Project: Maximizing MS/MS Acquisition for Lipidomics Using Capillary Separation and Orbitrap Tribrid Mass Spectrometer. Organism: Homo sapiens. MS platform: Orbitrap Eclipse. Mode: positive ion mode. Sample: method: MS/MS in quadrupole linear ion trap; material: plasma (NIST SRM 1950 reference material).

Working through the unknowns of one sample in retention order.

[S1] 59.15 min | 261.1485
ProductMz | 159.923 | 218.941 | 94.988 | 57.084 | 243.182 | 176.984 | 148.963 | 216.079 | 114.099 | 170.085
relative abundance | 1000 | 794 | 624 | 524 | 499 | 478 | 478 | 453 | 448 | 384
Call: Losses from the precursor: C3H9NO2 to 170.085.

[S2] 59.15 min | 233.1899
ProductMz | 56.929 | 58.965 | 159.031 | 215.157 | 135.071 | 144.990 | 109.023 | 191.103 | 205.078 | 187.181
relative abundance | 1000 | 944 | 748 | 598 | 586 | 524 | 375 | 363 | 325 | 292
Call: Tentative composition C16H25O+. Much of the strong signal is not assigned to this ion.

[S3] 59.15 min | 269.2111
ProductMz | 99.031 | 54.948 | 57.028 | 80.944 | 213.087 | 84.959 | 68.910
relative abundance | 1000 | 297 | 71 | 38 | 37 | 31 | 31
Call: Tentative composition C16H29O3+. This ion alone may not settle the call. Much of the strong signal is not assigned to this ion.

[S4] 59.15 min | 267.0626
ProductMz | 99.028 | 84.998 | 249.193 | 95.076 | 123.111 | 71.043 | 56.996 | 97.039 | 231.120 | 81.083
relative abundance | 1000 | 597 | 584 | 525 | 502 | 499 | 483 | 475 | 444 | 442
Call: No confident match or formula.

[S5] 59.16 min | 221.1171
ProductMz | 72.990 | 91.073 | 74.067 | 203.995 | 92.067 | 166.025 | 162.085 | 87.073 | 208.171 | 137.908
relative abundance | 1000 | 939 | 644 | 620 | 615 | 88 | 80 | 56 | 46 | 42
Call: Tentative composition C13H17O3+. A better scan would help confirm this. Much of the strong signal is not assigned to this ion.

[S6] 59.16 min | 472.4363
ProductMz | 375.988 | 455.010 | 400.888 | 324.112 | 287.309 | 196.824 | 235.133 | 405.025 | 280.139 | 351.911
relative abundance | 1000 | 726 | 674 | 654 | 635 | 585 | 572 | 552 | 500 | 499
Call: Tentative composition C28H58NO4+. Much of the strong signal is not assigned to this ion.

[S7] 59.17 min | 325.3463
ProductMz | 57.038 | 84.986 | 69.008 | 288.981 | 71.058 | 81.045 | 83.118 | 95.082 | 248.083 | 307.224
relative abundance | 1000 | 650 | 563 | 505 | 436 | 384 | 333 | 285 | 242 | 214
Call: Not annotated.

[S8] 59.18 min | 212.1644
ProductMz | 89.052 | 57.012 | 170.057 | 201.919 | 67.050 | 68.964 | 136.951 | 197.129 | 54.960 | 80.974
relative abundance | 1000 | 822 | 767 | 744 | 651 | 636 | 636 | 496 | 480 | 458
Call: Tentative composition C12H22NO2+.

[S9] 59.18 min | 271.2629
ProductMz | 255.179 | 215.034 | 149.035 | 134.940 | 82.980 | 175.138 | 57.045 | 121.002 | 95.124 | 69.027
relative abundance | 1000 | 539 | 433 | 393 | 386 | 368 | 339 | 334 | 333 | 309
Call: Tentative composition C17H35O2+. Much of the strong signal is not assigned to this ion.

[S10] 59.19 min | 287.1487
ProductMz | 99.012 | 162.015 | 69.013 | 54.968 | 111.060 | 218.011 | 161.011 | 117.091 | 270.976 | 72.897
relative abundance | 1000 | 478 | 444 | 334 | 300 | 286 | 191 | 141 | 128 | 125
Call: Unknown.

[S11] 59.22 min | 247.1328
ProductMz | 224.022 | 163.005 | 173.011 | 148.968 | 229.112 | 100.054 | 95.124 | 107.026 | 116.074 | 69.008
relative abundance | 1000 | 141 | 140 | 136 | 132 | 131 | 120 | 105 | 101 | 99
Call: Unknown.

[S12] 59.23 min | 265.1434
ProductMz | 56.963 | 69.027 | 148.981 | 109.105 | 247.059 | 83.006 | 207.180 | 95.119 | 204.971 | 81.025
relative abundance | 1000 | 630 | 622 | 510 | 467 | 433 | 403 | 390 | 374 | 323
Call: Tentative composition C15H21O4+. Much of the strong signal is not assigned to this ion.

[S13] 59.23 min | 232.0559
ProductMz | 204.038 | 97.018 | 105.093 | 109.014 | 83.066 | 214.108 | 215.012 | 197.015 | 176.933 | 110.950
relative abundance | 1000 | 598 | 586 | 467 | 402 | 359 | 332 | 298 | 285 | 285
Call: Unknown.

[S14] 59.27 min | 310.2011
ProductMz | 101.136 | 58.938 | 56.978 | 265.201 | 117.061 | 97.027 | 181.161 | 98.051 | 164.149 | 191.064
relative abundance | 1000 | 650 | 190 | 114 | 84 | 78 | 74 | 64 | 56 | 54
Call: Tentative composition C17H28NO4+. Much of the strong signal is not assigned to this ion.

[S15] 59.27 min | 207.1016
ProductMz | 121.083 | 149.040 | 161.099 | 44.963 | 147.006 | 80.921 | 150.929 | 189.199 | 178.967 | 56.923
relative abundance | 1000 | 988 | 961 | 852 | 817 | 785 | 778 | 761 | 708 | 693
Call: Tentative composition C12H15O3+. Much of the strong signal is not assigned to this ion.

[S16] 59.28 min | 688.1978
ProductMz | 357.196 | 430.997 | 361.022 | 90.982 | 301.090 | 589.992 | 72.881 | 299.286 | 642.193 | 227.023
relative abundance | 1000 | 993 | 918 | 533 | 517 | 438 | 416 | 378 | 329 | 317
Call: Formula candidates: C27H40NNaO16P+, score 0.14.

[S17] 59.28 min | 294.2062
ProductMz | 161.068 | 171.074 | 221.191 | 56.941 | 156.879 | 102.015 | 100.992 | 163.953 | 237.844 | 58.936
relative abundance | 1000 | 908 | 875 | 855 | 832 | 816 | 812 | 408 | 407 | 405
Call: Tentative composition C17H28NO3+. Much of the strong signal is not assigned to this ion.

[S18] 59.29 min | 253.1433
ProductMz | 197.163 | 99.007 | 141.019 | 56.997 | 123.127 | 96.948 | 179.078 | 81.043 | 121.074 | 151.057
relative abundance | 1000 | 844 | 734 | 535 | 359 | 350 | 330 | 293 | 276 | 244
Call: No annotation.

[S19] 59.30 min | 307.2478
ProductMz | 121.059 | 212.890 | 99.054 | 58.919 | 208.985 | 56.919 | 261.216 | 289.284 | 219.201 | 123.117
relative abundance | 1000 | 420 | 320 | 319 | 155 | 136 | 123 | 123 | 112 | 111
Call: No confident match or formula.

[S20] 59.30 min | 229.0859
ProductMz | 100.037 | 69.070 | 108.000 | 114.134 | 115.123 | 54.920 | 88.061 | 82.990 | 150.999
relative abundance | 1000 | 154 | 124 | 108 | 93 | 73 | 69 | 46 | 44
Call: Not annotated.

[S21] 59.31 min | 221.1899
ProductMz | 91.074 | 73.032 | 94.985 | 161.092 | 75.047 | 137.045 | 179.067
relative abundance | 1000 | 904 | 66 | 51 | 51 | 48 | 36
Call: Tentative composition C15H25O+. Much of the strong signal is not assigned to this ion.

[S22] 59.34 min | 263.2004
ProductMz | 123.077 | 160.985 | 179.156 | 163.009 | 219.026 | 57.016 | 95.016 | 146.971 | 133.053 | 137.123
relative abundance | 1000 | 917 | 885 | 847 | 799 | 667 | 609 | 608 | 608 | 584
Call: Tentative composition C17H27O2+. Much of the strong signal is not assigned to this ion.

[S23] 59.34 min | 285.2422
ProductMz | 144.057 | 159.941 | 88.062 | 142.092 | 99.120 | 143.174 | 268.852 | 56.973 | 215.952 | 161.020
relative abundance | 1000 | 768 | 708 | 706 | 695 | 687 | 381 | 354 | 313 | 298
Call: Tentative composition C17H33O3+. Much of the strong signal is not assigned to this ion.

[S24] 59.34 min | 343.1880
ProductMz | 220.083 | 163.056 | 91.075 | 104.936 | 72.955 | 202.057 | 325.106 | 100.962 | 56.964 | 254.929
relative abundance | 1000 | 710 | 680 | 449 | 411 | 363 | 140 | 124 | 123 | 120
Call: Unknown.

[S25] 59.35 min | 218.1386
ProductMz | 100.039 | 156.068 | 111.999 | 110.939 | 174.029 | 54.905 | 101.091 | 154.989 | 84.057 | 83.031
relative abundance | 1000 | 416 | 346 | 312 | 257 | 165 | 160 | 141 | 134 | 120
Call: Composition C10H20NO4+; not identified further. Much of the strong signal is not assigned to this ion.

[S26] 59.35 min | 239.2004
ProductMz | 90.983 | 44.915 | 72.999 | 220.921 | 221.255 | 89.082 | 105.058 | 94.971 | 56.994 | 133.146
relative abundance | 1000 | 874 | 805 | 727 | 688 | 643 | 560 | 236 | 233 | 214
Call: Tentative composition C15H27O2+. Much of the strong signal is not assigned to this ion.

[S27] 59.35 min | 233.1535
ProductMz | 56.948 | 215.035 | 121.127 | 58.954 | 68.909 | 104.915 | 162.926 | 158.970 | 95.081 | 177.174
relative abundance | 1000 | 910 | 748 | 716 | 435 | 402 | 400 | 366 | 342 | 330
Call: Tentative composition C15H21O2+. Much of the strong signal is not assigned to this ion.

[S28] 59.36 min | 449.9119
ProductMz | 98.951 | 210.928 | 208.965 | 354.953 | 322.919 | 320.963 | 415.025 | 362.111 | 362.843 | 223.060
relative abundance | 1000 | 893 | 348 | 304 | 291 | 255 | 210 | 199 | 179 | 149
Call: Reads as inorganic or metal-containing ion. Confidence 0.65.

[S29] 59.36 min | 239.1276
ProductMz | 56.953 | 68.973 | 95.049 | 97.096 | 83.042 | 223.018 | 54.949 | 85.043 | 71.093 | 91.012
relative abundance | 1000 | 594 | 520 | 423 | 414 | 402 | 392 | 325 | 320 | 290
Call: No confident match or formula.

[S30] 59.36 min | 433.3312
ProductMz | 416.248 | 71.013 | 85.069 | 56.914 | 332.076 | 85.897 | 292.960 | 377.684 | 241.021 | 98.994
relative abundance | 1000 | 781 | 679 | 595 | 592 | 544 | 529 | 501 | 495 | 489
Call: Tentative composition C27H45O4+. Much of the strong signal is not assigned to this ion.

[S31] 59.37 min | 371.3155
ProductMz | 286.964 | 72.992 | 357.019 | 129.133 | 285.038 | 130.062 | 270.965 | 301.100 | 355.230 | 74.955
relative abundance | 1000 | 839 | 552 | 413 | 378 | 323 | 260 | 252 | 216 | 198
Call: Unassigned.

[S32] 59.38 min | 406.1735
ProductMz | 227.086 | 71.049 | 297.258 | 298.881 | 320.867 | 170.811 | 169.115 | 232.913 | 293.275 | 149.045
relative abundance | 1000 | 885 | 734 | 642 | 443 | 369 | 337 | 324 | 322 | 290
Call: Unknown.

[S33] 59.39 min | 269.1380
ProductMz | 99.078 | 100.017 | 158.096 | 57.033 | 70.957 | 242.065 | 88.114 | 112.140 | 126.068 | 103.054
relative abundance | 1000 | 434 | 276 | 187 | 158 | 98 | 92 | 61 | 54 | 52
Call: No confident match or formula.

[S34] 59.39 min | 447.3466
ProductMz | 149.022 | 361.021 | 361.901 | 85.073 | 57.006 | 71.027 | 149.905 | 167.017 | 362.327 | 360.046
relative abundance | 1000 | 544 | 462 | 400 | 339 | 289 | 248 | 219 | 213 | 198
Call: Tentatively Didecyl phthalate, CCCCCCCCCCOC(=O)c1ccccc1C(=O)OCCCCCCCCCC or a related isomer (C28H46O4, [M+H]+). Much of the strong signal is not assigned to this ion.
